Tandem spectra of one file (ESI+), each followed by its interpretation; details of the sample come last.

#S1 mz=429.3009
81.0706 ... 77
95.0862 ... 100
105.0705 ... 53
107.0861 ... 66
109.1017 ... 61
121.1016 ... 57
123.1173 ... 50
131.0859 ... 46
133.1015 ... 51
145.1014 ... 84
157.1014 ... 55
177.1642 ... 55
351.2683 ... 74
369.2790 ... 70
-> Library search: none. No confident formula. Small ions: 157.1014 C12H13+, 145.1014 C11H13+, 133.1015 C10H13+, 131.0859 C10H11+, 123.1173 C9H15+, 121.1016 C9H13+, 109.1017 C8H13+, 107.0861 C8H11+, 105.0705 C8H9+, 95.0862 C7H11+. Eluted at 2536 s.

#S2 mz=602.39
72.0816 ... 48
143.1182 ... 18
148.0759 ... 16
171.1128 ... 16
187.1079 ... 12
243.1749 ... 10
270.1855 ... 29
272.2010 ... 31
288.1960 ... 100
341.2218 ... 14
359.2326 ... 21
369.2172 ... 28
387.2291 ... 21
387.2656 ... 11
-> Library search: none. No confident formula. Small ions: 171.1128 C8H15N2O2+, 143.1182 C7H15N2O+. Eluted at 2537 s.

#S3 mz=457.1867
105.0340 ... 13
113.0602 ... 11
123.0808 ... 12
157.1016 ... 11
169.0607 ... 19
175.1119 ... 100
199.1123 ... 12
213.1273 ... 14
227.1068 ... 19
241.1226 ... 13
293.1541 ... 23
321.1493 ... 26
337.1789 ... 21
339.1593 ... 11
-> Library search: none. No confident formula. Small ions: 169.0607 C7H9N2O3+, 157.1016 C12H13+, 123.0808 C8H11O+, 113.0602 C6H9O2+. Eluted at 2537 s.

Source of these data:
Sample origin: Aspergillus terreus
Acquired on: Q Exactive
Study: FAC-MS A terreus
